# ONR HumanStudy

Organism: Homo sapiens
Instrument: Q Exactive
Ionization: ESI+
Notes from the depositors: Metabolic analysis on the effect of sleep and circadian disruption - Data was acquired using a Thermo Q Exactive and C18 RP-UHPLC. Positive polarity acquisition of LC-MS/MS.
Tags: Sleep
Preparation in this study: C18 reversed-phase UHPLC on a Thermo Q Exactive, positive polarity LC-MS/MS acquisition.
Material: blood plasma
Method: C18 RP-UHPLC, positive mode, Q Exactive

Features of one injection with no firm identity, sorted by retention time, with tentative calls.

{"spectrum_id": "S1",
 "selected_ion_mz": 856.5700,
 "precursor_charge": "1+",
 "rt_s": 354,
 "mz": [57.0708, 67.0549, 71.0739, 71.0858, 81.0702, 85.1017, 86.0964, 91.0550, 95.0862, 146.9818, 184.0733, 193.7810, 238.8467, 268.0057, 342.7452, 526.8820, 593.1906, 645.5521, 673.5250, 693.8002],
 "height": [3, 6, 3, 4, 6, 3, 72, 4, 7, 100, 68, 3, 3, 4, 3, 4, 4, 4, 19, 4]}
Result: Low-mass fragments fit 95.0862 C7H11+, 86.0964 C5H12N+, 81.0702 C6H9+, 67.0549 C5H7+.

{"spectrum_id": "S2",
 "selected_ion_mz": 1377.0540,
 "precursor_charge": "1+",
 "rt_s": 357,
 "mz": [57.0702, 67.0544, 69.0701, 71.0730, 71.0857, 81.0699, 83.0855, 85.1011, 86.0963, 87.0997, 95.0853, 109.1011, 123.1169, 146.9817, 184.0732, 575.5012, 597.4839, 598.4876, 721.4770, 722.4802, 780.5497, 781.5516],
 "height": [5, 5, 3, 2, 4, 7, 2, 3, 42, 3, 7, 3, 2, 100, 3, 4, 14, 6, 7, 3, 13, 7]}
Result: Low-mass fragments fit 95.0853 C7H11+, 86.0963 C5H12N+, 81.0699 C6H9+.

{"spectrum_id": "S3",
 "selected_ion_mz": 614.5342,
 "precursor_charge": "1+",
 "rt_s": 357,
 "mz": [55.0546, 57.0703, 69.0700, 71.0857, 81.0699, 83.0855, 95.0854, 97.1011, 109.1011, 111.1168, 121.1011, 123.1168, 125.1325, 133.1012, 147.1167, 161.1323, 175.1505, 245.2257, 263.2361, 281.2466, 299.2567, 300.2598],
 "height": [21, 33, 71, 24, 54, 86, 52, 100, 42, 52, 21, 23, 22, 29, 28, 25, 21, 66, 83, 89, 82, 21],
 "label": ["C4H7+", "C4H9+", "C5H9+", "C5H11+", "C6H9+", "C6H11+", "C7H11+", "C7H13+", "C8H13+", "C8H15+", "C9H13+", "C9H15+", "C9H17+", "C10H13+", "C11H15+", "C12H17+", "", "C18H29+", "C18H31O+", "C18H33O2+", "C18H35O3+", ""]}
Result: Best ion formula, uncertain: C36H72NO6+. (p = 0.62)

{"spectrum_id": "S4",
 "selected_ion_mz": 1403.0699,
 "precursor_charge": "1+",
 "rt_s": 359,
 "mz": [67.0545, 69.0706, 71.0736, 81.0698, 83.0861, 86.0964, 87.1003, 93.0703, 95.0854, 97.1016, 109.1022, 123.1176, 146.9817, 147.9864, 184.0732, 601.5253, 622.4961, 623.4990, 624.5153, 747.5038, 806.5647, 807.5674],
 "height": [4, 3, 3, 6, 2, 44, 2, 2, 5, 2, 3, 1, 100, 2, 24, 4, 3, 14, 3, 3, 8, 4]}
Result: Low-mass fragments fit 95.0854 C7H11+, 86.0964 C5H12N+, 81.0698 C6H9+.

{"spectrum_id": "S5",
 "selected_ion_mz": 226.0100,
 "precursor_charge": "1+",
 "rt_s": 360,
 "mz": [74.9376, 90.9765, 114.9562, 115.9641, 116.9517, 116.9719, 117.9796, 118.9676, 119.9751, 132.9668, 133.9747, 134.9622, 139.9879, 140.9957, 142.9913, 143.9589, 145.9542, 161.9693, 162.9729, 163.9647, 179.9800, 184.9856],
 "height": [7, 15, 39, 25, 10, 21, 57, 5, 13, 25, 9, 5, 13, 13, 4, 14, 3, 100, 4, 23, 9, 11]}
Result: Reads as inorganic or metal-containing ion. (p = 0.80)

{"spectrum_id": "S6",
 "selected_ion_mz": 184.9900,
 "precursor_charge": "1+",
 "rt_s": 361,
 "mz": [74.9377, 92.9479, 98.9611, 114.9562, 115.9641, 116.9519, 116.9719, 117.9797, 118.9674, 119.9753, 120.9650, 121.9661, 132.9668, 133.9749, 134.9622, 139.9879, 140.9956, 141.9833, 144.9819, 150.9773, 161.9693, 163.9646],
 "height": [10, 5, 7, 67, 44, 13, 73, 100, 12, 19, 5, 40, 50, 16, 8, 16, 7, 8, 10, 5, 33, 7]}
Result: Reads as inorganic or metal-containing ion. (p = 0.80)

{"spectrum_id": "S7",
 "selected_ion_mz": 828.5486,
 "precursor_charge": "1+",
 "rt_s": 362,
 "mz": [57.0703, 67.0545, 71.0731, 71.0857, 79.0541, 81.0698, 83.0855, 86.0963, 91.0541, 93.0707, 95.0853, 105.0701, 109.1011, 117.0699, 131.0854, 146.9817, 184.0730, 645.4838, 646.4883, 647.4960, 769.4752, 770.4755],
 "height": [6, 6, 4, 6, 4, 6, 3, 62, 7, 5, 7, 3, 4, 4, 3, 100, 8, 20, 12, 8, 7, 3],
 "label": ["C4H9+", "C5H7+", "", "C5H11+", "C6H7+", "C6H9+", "", "C5H12N+", "C7H7+", "C7H9+", "C7H11+", "", "", "", "", "C2H5NaO4P+", "", "", "", "", "C43H71NaO8P+ (loss of C3H9N)", ""]}
Result: Likely formula C46H80NO8P ([M+Na]+, ion C46H80NNaO8P+). (p = 0.83)

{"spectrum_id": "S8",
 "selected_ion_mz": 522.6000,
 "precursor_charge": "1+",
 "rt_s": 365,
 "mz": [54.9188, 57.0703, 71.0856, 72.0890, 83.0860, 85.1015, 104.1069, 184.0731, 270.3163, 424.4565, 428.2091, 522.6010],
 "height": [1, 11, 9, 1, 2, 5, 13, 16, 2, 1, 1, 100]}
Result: Low-mass fragments fit 104.1069 C5H14NO+, 85.1015 C6H13+, 83.0860 C6H11+, 71.0856 C5H11+, 57.0703 C4H9+. Possible markers: 104.1069 (choline).

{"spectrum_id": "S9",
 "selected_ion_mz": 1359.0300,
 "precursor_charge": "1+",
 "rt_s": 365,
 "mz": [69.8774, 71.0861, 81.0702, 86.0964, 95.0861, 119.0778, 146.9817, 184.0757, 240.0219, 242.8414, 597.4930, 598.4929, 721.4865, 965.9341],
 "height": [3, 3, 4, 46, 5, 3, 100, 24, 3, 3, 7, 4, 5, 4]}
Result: Best ion formula, uncertain: C76H144NO18+. Another ion of the same compound would help confirm this. Much of the strong signal is not assigned to this ion.

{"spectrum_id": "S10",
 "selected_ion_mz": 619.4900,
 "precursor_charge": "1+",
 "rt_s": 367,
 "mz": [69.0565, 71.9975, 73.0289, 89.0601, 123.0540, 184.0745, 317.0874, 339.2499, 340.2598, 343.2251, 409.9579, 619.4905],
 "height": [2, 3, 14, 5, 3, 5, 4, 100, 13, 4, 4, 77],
 "label": ["", "", "C3H5O2+", "", "", "", "", "C18H36NaO4+", "", "", "", "C36H68NaO6+ precursor"]}
Result: Best ion formula, uncertain: C36H68NaO6+. (p = 0.61)

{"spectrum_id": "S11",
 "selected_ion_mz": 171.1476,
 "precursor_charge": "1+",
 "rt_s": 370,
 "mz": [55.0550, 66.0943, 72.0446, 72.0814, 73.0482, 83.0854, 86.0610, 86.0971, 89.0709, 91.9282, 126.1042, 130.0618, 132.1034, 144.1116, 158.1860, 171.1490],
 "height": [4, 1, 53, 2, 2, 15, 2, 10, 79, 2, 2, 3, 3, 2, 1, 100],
 "label": ["C4H7+ (loss of C5H12N2O)", "", "C3H6NO+ (loss of C6H13N)", "", "", "C6H11+ (loss of C3H8N2O)", "", "C5H12N+ (loss of C4H7NO)", "C3H9N2O+ (loss of C6H10)", "", "", "", "", "", "", "C9H19N2O+ precursor"]}
Result: Likely formula C9H18N2O ([M+H]+, ion C9H19N2O+). (p = 0.89).
Candidates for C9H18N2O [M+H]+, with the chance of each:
- 3-Cyclohexyl-1,1-dimethylurea, CN(C)C(=O)NC1CCCCC1 (28%)
- other (72%)

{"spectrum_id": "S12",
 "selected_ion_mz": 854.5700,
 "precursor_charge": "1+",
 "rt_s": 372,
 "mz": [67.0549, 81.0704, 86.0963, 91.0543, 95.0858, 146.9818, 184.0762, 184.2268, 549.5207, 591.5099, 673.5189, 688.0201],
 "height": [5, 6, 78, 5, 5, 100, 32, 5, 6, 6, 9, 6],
 "label": ["C5H7+", "C6H9+", "C5H12N+", "C7H7+", "C7H11+", "C2H5NaO4P+", "C12H10NO+", "", "", "", "", ""]}
Result: A weak lead: PC 40:7, C48H82NO8P, [M+Na]+. (p = 0.59)

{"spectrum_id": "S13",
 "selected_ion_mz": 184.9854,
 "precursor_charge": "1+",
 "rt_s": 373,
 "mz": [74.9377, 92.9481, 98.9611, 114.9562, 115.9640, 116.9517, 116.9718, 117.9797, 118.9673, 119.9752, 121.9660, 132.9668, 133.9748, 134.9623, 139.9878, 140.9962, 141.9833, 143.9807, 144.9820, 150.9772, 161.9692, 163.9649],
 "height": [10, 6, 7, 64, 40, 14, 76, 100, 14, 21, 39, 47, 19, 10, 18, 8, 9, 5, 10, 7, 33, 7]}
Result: Reads as inorganic or metal-containing ion. (p = 0.80)

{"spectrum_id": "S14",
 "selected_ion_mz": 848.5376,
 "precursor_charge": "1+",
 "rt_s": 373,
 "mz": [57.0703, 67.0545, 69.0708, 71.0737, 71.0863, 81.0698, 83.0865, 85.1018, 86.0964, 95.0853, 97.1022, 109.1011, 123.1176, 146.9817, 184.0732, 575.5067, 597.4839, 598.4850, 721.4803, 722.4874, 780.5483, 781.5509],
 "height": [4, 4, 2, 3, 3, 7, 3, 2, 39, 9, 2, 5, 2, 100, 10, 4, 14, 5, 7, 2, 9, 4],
 "label": ["C4H9+", "C5H7+", "", "", "", "C6H9+", "", "", "C5H12N+", "C7H11+", "", "C8H13+", "", "C2H5NaO4P+", "", "", "", "", "", "", "", ""]}
Result: Best ion formula, uncertain: C45H80NNaO10P+. This scan alone may not settle the call. (p = 0.73).
Candidates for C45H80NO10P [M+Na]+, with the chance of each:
- CCCCCCCCCCCCCCCCC(=O)OC(COC(=O)CCCC=CCC1C=CC(=O)C1C=CC(O)CCCCC)COP(=O)([O-])OCC[N+](C)(C)C (8%)
- CCCCCCCCCCCCCCCCC(=O)OCC(COP(=O)([O-])OCC[N+](C)(C)C)OC(=O)CCCC=CCC1C=CC(=O)C1C=CC(O)CCCCC (5%)
- other (87%)

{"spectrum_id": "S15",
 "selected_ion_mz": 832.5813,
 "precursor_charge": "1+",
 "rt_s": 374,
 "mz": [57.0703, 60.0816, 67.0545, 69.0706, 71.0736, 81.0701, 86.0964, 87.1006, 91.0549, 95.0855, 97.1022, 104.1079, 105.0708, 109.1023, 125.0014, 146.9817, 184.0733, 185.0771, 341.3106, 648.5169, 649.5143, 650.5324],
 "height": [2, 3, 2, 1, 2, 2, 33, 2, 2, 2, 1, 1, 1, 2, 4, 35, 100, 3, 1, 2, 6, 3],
 "label": ["", "", "", "", "", "", "C5H12N+", "", "", "", "", "", "", "", "", "C2H5NaO4P+", "", "", "", "", "", ""]}
Result: Best ion formula, uncertain: C46H84NNaO8P+. (p = 0.81)
